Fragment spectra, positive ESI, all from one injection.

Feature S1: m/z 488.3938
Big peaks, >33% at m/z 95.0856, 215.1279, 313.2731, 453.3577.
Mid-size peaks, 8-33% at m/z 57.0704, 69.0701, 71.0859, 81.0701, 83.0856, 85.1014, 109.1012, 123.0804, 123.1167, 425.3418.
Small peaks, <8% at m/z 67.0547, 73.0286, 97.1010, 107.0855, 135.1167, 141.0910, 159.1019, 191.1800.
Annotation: Tentative composition C27H54NO6+. tR 351 s.
Peaks: 453.3577 C27H49O5+ (loss of H2O + NH3) | 313.2731 C19H37O3+ | 215.1279 C11H19O4+ | 191.1800 C14H23+ | 159.1019 C8H15O3+ | 141.0910 C8H13O2+ | 135.1167 C10H15+ | 123.1167 C9H15+ | 109.1012 C8H13+ | 107.0855 C8H11+ | 97.1010 C7H13+ | 95.0856 C7H11+ | 85.1014 C6H13+ | 83.0856 C6H11+ | 81.0701 C6H9+ | 73.0286 C3H5O2+ | 71.0859 C5H11+ | 69.0701 C5H9+ | 67.0547 C5H7+ | 57.0704 C4H9+

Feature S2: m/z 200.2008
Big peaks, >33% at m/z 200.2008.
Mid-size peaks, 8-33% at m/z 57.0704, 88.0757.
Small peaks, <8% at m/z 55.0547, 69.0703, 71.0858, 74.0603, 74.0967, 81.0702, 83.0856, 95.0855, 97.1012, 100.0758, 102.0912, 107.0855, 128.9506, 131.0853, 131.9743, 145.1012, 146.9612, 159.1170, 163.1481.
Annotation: Ion formula C12H26NO+; adduct and structure open. This scan alone may not settle the call. tR 306 s.
Possible structures for C12H25NO [M+H]+ (probability): Dodecanamide, CCCCCCCCCCCC(N)=O, p=15% | not listed, p=85%
Peaks: 200.2008 precursor | 107.0855 C8H11+ (loss of C4H15NO) | 102.0912 C5H12NO+ (loss of C7H14) | 100.0758 C5H10NO+ | 97.1012 C7H13+ | 95.0855 C7H11+ | 88.0757 C4H10NO+ | 83.0856 C6H11+ | 81.0702 C6H9+ | 74.0967 C4H12N+ | 74.0603 C3H8NO+ | 71.0858 C5H11+ | 69.0703 C5H9+ | 57.0704 C4H9+ | 55.0547 C4H7+

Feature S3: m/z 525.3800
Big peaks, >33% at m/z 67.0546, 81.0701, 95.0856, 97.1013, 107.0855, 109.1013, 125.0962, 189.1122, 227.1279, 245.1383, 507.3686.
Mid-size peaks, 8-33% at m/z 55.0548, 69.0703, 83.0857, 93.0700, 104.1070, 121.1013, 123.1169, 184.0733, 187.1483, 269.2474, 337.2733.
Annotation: Tentative composition C30H53O7+. tR 324 s.
Peaks: 507.3686 C30H51O6+ (loss of H2O) | 337.2733 C21H37O3+ | 269.2474 C17H33O2+ | 245.1383 C12H21O5+ | 227.1279 C12H19O4+ | 189.1122 C9H17O4+ | 187.1483 C14H19+ | 184.0733 C9H12O4+• | 123.1169 C9H15+ | 109.1013 C8H13+ | 107.0855 C8H11+ | 97.1013 C7H13+ | 95.0856 C7H11+ | 93.0700 C7H9+ | 83.0857 C6H11+ | 81.0701 C6H9+ | 69.0703 C5H9+ | 67.0546 C5H7+ | 55.0548 C4H7+

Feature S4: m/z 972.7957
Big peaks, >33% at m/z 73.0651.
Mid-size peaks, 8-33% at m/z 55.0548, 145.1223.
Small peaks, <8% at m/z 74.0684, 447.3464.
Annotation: By mass alone: 73.0651 C4H9O+, 55.0548 C4H7+. No confident formula. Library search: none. tR 344 s.

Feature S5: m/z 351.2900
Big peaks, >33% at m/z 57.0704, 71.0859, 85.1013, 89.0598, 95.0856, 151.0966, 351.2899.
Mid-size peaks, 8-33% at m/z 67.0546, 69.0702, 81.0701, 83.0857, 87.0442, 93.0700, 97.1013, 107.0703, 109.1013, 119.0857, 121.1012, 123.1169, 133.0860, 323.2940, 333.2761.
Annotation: Tentative composition C22H39O3+. This scan alone may not settle the call. tR 331 s.
Peaks: 351.2899 precursor | 323.2940 C21H39O2+ (loss of CO) | 123.1169 C9H15+ | 119.0857 C9H11+ | 109.1013 C8H13+ | 107.0703 C4H11O3+ | 97.1013 C7H13+ | 95.0856 C7H11+ | 93.0700 C7H9+ | 87.0442 C4H7O2+ | 85.1013 C6H13+ | 83.0857 C6H11+ | 81.0701 C6H9+ | 71.0859 C5H11+ | 69.0702 C5H9+ | 67.0546 C5H7+ | 57.0704 C4H9+

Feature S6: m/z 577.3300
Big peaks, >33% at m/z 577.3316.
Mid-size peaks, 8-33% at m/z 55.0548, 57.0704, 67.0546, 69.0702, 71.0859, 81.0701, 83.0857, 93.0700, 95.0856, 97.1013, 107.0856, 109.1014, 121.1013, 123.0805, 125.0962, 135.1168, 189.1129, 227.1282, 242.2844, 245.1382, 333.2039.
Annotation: By mass alone: 135.1168 C10H15+, 109.1014 C8H13+, 107.0856 C8H11+, 97.1013 C7H13+, 95.0856 C7H11+, 93.0700 C7H9+, 83.0857 C6H11+, 81.0701 C6H9+, 71.0859 C5H11+, 69.0702 C5H9+, 67.0546 C5H7+, 57.0704 C4H9+, 55.0548 C4H7+. Candidate ion formulas, none certain: C31H49N2O6S+ (100% of fragment height). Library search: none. tR 317 s.

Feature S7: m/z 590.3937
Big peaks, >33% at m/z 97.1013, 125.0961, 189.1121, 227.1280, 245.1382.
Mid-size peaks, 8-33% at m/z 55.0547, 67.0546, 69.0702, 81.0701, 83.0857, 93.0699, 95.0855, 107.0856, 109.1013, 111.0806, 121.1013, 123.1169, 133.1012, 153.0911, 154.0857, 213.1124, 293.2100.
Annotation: By mass alone: 123.1169 C9H15+, 111.0806 C7H11O+, 109.1013 C8H13+, 107.0856 C8H11+, 97.1013 C7H13+, 95.0855 C7H11+, 93.0699 C7H9+, 83.0857 C6H11+, 81.0701 C6H9+, 69.0702 C5H9+, 67.0546 C5H7+, 55.0547 C4H7+. No confident formula. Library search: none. tR 302 s.

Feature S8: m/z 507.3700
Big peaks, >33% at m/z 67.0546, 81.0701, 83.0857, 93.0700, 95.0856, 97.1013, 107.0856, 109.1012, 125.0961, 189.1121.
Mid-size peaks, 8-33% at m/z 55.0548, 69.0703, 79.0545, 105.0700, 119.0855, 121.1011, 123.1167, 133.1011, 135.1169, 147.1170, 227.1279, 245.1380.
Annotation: Tentative composition C30H51O6+. tR 326 s.
Peaks: 245.1380 C12H21O5+ | 227.1279 C12H19O4+ | 189.1121 C9H17O4+ | 147.1170 C11H15+ | 135.1169 C10H15+ | 123.1167 C9H15+ | 119.0855 C9H11+ | 109.1012 C8H13+ | 107.0856 C8H11+ | 105.0700 C8H9+ | 97.1013 C7H13+ | 95.0856 C7H11+ | 93.0700 C7H9+ | 83.0857 C6H11+ | 81.0701 C6H9+ | 79.0545 C6H7+ | 69.0703 C5H9+ | 67.0546 C5H7+ | 55.0548 C4H7+

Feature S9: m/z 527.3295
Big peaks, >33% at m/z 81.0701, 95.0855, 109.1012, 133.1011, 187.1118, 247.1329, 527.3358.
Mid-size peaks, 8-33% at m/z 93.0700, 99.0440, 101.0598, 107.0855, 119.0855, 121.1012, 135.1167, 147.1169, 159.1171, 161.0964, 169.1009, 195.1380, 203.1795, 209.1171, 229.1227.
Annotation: By mass alone: 169.1009 C13H13+, 159.1171 C12H15+, 147.1169 C11H15+, 135.1167 C10H15+, 119.0855 C9H11+, 109.1012 C8H13+, 107.0855 C8H11+, 101.0598 C5H9O2+, 95.0855 C7H11+, 93.0700 C7H9+, 81.0701 C6H9+. Candidate ion formulas, none certain: C31H47N2O3S+ (100% of fragment height). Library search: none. tR 338 s.

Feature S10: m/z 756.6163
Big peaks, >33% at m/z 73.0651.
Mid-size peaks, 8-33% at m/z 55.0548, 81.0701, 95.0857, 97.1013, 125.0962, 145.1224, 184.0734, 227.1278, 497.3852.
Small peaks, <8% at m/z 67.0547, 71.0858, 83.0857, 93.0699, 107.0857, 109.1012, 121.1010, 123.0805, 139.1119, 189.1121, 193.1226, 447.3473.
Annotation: By mass alone: 145.1224 C8H17O2+, 139.1119 C9H15O+, 109.1012 C8H13+, 107.0857 C8H11+, 97.1013 C7H13+, 95.0857 C7H11+, 93.0699 C7H9+, 83.0857 C6H11+, 81.0701 C6H9+, 73.0651 C4H9O+, 67.0547 C5H7+, 55.0548 C4H7+. Candidate ion formulas, none certain: C47H82NO6+ (100% of fragment height). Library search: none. tR 317 s.

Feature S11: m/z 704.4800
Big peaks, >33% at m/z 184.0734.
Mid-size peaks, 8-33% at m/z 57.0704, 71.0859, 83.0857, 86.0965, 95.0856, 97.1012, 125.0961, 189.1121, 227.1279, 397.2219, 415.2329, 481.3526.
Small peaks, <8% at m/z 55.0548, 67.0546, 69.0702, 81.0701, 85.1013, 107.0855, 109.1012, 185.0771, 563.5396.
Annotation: By mass alone: 109.1012 C8H13+, 107.0855 C8H11+, 97.1012 C7H13+, 95.0856 C7H11+, 86.0965 C5H12N+, 85.1013 C6H13+, 83.0857 C6H11+, 81.0701 C6H9+, 71.0859 C5H11+, 67.0546 C5H7+, 57.0704 C4H9+. No confident formula. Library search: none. tR 329 s.

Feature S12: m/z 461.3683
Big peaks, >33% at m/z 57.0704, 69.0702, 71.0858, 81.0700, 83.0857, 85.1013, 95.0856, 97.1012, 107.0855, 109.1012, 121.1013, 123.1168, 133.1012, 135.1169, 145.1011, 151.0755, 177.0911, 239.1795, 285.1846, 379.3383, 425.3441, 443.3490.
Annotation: By mass alone: 145.1011 C11H13+, 135.1169 C10H15+, 123.1168 C9H15+, 109.1012 C8H13+, 107.0855 C8H11+, 97.1012 C7H13+, 95.0856 C7H11+, 85.1013 C6H13+, 83.0857 C6H11+, 81.0700 C6H9+, 71.0858 C5H11+, 69.0702 C5H9+, 57.0704 C4H9+. No confident formula. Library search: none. tR 340 s.

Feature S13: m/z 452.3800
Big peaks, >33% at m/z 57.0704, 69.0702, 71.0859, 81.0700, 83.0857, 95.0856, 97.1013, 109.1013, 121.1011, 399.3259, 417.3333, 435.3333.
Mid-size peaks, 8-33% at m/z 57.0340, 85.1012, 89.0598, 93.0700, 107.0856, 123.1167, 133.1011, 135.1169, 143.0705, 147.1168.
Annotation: By mass alone: 147.1168 C11H15+, 143.0705 C7H11O3+, 135.1169 C10H15+, 123.1167 C9H15+, 109.1013 C8H13+, 107.0856 C8H11+, 97.1013 C7H13+, 95.0856 C7H11+, 93.0700 C7H9+, 89.0598 C4H9O2+, 85.1012 C6H13+, 83.0857 C6H11+, 81.0700 C6H9+, 71.0859 C5H11+, 69.0702 C5H9+, 57.0704 C4H9+, 57.0340 C3H5O+. Possible markers: 89.0598 (polyethylene glycol unit). No confident formula. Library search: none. tR 349 s.

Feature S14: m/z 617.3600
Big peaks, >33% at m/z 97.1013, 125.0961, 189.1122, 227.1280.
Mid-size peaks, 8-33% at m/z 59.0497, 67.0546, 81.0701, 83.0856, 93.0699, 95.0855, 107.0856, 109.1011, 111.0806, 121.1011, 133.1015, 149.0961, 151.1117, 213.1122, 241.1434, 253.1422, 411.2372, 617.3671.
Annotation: By mass alone: 111.0806 C7H11O+, 109.1011 C8H13+, 107.0856 C8H11+, 97.1013 C7H13+, 95.0855 C7H11+, 93.0699 C7H9+, 83.0856 C6H11+, 81.0701 C6H9+, 67.0546 C5H7+, 59.0497 C3H7O+. Candidate ion formulas, none certain: C35H54O7P+ (96% of fragment height). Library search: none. tR 298 s.

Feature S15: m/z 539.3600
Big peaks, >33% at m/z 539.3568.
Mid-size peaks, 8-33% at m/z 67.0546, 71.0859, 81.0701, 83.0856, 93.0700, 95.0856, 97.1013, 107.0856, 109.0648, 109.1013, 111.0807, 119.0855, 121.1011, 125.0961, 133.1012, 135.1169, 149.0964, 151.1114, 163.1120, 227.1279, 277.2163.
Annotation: Tentative composition C30H51O8+. This scan alone may not settle the call. tR 318 s.
Peaks: 539.3568 precursor | 277.2163 C18H29O2+ | 227.1279 C12H19O4+ | 163.1120 C11H15O+ | 151.1114 C10H15O+ | 149.0964 C10H13O+ | 135.1169 C10H15+ | 119.0855 C9H11+ | 111.0807 C7H11O+ | 109.1013 C8H13+ | 109.0648 C7H9O+ | 107.0856 C8H11+ | 97.1013 C7H13+ | 95.0856 C7H11+ | 93.0700 C7H9+ | 83.0856 C6H11+ | 81.0701 C6H9+ | 71.0859 C5H11+ | 67.0546 C5H7+

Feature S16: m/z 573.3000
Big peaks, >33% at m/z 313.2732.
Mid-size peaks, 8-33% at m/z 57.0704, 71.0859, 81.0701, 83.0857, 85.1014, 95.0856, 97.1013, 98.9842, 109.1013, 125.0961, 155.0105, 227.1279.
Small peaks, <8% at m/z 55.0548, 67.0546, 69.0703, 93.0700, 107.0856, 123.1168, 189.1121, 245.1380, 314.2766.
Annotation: By mass alone: 123.1168 C9H15+, 109.1013 C8H13+, 107.0856 C8H11+, 97.1013 C7H13+, 95.0856 C7H11+, 85.1014 C6H13+, 83.0857 C6H11+, 81.0701 C6H9+, 71.0859 C5H11+, 69.0703 C5H9+, 67.0546 C5H7+, 57.0704 C4H9+. No confident formula. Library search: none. tR 301 s.

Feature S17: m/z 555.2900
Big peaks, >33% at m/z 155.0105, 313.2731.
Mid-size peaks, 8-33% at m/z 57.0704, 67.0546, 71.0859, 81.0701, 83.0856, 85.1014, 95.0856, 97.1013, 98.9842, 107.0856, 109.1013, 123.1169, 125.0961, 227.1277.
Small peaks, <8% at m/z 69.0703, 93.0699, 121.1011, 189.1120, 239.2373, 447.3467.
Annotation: Likely the lipid LPI 16:0 (C25H49O12P, [M+H-H2O]+). tR 300 s.
Peaks: 313.2731 C19H37O3+ | 239.2373 C16H31O+ | 227.1277 C12H19O4+ | 189.1120 C9H17O4+ | 155.0105 C3H8O5P+ | 123.1169 C9H15+ | 109.1013 C8H13+ | 107.0856 C8H11+ | 98.9842 H4O4P+ | 97.1013 C7H13+ | 95.0856 C7H11+ | 93.0699 C7H9+ | 85.1014 C6H13+ | 83.0856 C6H11+ | 81.0701 C6H9+ | 71.0859 C5H11+ | 69.0703 C5H9+ | 67.0546 C5H7+ | 57.0704 C4H9+

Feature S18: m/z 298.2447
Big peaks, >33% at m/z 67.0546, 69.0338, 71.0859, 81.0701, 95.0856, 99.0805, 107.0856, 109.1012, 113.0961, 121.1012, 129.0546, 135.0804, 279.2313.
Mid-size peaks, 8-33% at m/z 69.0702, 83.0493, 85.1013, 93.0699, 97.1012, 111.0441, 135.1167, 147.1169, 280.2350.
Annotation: By mass alone: 97.1012 C7H13+, 95.0856 C7H11+, 93.0699 C7H9+, 85.1013 C6H13+, 83.0493 C5H7O+, 81.0701 C6H9+, 71.0859 C5H11+, 69.0702 C5H9+, 69.0338 C4H5O+, 67.0546 C5H7+. No confident formula. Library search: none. tR 289 s.

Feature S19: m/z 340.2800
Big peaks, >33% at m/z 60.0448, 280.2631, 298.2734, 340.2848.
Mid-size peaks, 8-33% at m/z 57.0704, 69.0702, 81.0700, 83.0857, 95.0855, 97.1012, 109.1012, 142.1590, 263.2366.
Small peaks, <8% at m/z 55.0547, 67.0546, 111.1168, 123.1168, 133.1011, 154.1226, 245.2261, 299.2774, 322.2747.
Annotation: By mass alone: 142.1590 C9H20N+, 123.1168 C9H15+, 111.1168 C8H15+, 109.1012 C8H13+, 97.1012 C7H13+, 95.0855 C7H11+, 83.0857 C6H11+, 81.0700 C6H9+, 69.0702 C5H9+, 67.0546 C5H7+, 60.0448 C2H6NO+, 57.0704 C4H9+, 55.0547 C4H7+. No confident formula. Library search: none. tR 330 s.

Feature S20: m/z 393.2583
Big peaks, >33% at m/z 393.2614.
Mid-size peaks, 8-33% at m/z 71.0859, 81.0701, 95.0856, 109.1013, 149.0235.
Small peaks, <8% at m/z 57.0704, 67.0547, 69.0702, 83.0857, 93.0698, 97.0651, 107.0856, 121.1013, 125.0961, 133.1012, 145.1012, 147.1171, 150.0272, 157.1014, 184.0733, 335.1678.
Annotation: By mass alone: 157.1014 C12H13+, 147.1171 C11H15+, 145.1012 C11H13+, 109.1013 C8H13+, 107.0856 C8H11+, 97.0651 C6H9O+, 95.0856 C7H11+, 93.0698 C7H9+, 83.0857 C6H11+, 81.0701 C6H9+, 71.0859 C5H11+, 69.0702 C5H9+, 67.0547 C5H7+, 57.0704 C4H9+. Candidate ion formulas, none certain: C18H37N2O7+ (96% of fragment height). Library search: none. tR 316 s.

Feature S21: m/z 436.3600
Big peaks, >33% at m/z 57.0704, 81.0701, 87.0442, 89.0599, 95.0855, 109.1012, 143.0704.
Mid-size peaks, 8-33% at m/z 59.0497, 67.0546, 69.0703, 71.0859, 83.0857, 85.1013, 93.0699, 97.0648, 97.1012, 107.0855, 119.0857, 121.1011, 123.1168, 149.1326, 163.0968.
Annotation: By mass alone: 149.1326 C11H17+, 143.0704 C7H11O3+, 123.1168 C9H15+, 119.0857 C9H11+, 109.1012 C8H13+, 107.0855 C8H11+, 97.1012 C7H13+, 97.0648 C6H9O+, 95.0855 C7H11+, 93.0699 C7H9+, 89.0599 C4H9O2+, 87.0442 C4H7O2+, 85.1013 C6H13+, 83.0857 C6H11+, 81.0701 C6H9+, 71.0859 C5H11+, 69.0703 C5H9+, 67.0546 C5H7+, 59.0497 C3H7O+, 57.0704 C4H9+. Possible markers: 89.0599 (polyethylene glycol unit). No confident formula. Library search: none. tR 349 s.

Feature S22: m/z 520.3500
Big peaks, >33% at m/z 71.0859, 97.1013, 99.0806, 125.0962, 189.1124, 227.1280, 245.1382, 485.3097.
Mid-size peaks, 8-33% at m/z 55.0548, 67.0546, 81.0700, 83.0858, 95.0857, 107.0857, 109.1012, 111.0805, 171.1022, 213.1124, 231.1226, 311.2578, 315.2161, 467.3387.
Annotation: Likely formula C26H46O9 ([M+NH4]+, ion C26H50NO9+). tR 313 s.
Peaks: 485.3097 C26H45O8+ (loss of H2O + NH3) | 315.2161 C17H31O5+ | 311.2578 C19H35O3+ | 245.1382 C12H21O5+ | 231.1226 C11H19O5+ | 227.1280 C12H19O4+ | 213.1124 C11H17O4+ | 189.1124 C9H17O4+ | 171.1022 C9H15O3+ | 111.0805 C7H11O+ | 109.1012 C8H13+ | 107.0857 C8H11+ | 99.0806 C6H11O+ | 97.1013 C7H13+ | 95.0857 C7H11+ | 83.0858 C6H11+ | 81.0700 C6H9+ | 71.0859 C5H11+ | 67.0546 C5H7+ | 55.0548 C4H7+

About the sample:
Source: Homo sapiens
MS platform: Q Exactive
This injection: method: C18 positive ESI, Q Exactive; clinical group: healthy; material: nasal cavity; extract: ethanol-water (9:1)
Study: Amerindians UrbanizationGradient
